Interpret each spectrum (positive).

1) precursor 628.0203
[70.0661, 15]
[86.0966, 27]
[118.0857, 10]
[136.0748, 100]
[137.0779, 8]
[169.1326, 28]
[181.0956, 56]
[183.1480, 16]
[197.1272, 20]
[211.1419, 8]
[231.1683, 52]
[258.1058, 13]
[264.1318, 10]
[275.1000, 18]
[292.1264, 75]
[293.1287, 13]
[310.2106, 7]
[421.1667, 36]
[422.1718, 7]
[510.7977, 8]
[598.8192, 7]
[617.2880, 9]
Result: Low-mass fragments fit 86.0966 C5H12N+, 70.0661 C4H8N+. Often a marker: 86.0966 (leucine or isoleucine immonium); isomers are possible. Elutes at 4.9 min.

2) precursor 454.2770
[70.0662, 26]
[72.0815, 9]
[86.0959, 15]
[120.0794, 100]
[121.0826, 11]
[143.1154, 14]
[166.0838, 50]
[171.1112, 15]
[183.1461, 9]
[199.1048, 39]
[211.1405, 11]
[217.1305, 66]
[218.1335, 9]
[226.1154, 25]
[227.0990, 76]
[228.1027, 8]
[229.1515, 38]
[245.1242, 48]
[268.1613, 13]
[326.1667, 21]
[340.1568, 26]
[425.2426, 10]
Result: Low-mass fragments fit 72.0815 C4H10N+, 70.0662 C4H8N+. Often a marker: 70.0662 (proline immonium); isomers are possible. Elutes at 4.6 min.

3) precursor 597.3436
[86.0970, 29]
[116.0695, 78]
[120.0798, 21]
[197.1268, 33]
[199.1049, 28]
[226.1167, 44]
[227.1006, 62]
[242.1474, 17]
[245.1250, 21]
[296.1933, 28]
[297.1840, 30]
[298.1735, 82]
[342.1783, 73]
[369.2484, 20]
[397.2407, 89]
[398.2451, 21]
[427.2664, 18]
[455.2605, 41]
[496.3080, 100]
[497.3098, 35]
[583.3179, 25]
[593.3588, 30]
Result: Low-mass fragments fit 86.0970 C5H12N+. Often a marker: 86.0970 (leucine or isoleucine immonium); isomers are possible. Elutes at 4.8 min.

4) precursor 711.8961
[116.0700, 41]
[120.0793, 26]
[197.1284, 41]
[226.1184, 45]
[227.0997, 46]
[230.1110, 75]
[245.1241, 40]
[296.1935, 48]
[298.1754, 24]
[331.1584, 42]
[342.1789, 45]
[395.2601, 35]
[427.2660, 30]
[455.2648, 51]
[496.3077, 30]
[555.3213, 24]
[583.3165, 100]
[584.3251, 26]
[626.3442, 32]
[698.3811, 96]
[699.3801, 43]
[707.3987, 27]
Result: Unknown. Elutes at 4.7 min.

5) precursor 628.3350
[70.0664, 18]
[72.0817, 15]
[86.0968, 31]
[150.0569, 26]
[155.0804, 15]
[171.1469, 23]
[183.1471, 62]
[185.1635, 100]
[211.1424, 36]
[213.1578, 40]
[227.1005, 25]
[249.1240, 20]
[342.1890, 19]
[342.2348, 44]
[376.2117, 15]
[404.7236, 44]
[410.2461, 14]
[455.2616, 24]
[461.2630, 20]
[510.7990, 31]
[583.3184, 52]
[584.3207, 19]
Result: Low-mass fragments fit 86.0968 C5H12N+, 72.0817 C4H10N+. Often a marker: 86.0968 (leucine or isoleucine immonium); isomers are possible. Elutes at 4.7 min.

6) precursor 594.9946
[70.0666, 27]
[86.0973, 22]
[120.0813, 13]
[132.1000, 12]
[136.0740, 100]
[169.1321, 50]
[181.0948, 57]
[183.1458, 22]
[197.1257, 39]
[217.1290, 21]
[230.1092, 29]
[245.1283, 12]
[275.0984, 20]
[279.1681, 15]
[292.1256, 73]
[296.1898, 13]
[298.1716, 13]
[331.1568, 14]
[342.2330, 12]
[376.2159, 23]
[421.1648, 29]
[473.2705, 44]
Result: Low-mass fragments fit 120.0813 C8H10N+, 86.0973 C5H12N+. Often a marker: 86.0973 (leucine or isoleucine immonium); isomers are possible. Elutes at 4.8 min.

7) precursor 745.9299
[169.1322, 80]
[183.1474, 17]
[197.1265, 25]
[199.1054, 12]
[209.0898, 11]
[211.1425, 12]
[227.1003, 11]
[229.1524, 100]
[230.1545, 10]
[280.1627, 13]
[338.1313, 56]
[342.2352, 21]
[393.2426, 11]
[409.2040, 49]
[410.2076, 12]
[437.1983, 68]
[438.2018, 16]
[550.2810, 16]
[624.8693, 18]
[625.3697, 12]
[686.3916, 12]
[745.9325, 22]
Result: No confident match or formula. Elutes at 4.8 min.

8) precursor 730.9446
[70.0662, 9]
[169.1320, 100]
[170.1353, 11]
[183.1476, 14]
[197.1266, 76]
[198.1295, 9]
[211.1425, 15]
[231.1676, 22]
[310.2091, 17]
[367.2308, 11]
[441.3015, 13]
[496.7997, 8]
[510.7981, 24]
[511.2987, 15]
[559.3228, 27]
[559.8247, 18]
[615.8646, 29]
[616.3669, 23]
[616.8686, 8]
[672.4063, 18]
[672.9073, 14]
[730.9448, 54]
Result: Low-mass fragments fit 70.0662 C4H8N+. Elutes at 4.9 min.

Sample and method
Source given for the study: food metagenome
Instrument: maXis
Material: food and beverage
Method: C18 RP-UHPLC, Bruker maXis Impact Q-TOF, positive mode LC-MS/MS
Extract: ethanol
Dataset: Global Foodomics dataset 3500
Tags: food
